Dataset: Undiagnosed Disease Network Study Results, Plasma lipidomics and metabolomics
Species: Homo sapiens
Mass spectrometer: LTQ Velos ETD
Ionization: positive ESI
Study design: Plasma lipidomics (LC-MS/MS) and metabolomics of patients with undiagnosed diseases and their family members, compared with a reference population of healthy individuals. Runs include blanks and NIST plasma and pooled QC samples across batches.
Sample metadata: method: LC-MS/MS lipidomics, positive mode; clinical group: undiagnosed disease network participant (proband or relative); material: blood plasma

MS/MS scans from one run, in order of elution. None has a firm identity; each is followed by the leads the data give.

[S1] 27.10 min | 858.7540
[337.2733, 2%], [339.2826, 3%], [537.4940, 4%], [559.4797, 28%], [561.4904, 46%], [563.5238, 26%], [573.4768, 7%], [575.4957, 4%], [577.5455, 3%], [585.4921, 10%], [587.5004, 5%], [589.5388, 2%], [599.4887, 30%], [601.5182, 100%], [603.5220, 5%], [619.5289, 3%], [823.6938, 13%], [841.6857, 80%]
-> The ion is C54H100NO6+.

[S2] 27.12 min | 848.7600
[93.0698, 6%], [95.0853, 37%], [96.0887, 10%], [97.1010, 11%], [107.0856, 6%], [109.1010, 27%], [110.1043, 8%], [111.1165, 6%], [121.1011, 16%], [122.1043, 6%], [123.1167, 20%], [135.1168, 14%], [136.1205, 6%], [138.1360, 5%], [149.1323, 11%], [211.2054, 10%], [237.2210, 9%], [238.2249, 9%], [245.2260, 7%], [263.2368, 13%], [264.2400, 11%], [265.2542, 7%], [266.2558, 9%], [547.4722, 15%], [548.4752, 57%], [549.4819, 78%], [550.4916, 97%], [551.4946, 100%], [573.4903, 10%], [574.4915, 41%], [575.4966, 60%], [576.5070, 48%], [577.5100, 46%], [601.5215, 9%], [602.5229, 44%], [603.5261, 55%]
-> The ion is C53H100NO6+. What was isolated is the M+2 isotope of that ion.

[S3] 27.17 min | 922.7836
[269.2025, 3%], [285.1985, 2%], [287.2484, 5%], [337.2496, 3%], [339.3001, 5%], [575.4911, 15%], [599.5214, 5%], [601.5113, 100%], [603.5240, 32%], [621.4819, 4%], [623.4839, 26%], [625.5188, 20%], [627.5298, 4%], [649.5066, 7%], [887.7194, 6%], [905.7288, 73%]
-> The ion is C59H104NO6+. A better scan would help confirm this.

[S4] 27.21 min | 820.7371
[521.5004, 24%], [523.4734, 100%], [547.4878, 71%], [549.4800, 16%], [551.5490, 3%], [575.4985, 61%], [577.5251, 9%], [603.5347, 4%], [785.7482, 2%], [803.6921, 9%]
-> Fragment formulas: 603.5347 C39H71O4+, 523.4734 C33H63O4+. Ion C51H98NO6+, likely [M+NH4]+ of C51H94O6; structure open.

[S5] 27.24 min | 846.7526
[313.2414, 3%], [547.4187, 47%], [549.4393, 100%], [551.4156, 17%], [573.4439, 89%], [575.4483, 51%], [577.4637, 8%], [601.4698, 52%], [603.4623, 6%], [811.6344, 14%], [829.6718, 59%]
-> Tentative composition C53H100NO6+. Some main peaks are unassigned, so the spectrum may be mixed.

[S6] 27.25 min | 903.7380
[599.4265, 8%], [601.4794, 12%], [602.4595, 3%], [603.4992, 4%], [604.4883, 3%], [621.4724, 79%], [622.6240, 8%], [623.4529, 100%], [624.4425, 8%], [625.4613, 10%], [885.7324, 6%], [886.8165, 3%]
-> The ion is C57H100NaO6+. A better scan would help confirm this. Some main peaks are unassigned, so the spectrum may be mixed.

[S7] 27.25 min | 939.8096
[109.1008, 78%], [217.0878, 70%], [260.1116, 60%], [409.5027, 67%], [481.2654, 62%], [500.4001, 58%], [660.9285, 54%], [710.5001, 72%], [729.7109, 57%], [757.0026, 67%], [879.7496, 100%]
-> Tentative composition C59H107N2O6+. This ion alone may not settle the call.

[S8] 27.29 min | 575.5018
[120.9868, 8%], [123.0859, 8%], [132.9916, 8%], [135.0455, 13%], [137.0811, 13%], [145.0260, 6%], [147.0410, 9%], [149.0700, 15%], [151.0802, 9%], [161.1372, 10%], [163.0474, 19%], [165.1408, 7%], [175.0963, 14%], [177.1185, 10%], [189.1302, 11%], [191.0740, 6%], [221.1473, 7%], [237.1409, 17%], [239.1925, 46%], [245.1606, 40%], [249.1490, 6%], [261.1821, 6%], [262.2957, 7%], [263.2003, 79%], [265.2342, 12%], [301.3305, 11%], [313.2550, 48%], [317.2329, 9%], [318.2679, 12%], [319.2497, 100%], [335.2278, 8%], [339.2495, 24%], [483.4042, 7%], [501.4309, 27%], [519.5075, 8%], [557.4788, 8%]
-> The ion is C37H67O4+. A better scan would help confirm this. Some main peaks are unassigned, so the spectrum may be mixed.

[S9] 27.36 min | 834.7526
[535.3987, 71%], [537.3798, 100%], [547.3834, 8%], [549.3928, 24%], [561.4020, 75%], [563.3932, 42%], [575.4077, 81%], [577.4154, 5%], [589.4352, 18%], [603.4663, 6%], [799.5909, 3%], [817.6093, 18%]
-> Tentative composition C52H100NO6+. A better scan would help confirm this. Some main peaks are unassigned, so the spectrum may be mixed.

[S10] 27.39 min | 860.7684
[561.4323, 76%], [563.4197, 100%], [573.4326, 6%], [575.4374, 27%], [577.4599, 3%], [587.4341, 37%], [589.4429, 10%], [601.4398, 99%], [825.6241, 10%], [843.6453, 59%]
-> The ion is C54H102NO6+. A better scan would help confirm this. Some main peaks are unassigned, so the spectrum may be mixed.

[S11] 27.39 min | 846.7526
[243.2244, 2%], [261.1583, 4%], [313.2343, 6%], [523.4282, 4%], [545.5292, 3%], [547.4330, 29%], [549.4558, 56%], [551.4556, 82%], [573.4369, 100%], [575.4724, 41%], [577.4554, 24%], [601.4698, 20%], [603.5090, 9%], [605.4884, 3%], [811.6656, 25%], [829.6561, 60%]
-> The ion is C53H100NO6+. A better scan would help confirm this. Some main peaks are unassigned, so the spectrum may be mixed.

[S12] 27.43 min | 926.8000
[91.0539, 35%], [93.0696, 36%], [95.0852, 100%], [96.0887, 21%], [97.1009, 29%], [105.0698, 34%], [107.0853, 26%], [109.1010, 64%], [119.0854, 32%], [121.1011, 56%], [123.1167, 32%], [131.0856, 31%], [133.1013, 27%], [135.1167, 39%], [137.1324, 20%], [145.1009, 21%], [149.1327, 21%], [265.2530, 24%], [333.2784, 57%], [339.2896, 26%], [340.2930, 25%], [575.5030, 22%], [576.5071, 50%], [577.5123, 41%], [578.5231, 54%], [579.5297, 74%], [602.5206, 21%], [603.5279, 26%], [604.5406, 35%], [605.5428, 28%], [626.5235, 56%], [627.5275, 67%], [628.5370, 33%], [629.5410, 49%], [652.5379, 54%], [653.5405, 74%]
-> Fragments with one fitting formula: 135.1167 C10H15+, 123.1167 C9H15+, 121.1011 C9H13+, 109.1010 C8H13+, 105.0698 C8H9+, 95.0852 C7H11+, 93.0696 C7H9+, 91.0539 C7H7+.

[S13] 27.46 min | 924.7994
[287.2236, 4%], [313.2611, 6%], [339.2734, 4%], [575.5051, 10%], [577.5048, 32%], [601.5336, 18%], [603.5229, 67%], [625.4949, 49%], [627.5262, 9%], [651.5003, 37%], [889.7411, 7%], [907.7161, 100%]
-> The ion is C59H106NO6+. Some main peaks are unassigned, so the spectrum may be mixed.

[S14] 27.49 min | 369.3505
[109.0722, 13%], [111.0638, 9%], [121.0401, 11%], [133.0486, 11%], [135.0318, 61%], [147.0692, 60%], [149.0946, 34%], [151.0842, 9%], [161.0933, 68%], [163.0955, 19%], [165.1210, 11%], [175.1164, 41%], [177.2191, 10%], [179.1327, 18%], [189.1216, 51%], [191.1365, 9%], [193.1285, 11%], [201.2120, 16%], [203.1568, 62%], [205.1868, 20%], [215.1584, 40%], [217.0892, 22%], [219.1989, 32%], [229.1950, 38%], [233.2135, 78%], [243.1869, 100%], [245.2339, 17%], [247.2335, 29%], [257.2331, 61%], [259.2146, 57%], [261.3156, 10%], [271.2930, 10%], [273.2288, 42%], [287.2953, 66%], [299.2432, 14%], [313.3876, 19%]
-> The ion is C27H45+. A better scan would help confirm this. Some main peaks are unassigned, so the spectrum may be mixed.

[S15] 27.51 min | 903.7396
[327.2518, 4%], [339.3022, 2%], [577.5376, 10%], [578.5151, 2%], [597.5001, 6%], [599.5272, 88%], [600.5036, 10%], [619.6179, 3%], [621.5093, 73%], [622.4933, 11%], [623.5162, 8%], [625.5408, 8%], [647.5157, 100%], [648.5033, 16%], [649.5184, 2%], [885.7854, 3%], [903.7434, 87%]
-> The ion is C57H100NaO6+. A better scan would help confirm this.
